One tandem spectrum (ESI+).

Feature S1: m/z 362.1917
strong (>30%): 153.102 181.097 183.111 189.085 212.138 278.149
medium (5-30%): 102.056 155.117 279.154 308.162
Losses from the precursor: 3 H2O to 308.162. Low-mass fragments fit 102.056 C4H8NO2+. Ranked ion formulas (unconfirmed): C15H28N3O7+ (89% of fragment height). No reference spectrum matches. Observed at 1.9 min.

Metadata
Species named by the depositors: Colostethus panamansis
MS platform: maXis
Setting: dorsal skin
Medium: R2A broth
Extract: ethyl acetate
Project: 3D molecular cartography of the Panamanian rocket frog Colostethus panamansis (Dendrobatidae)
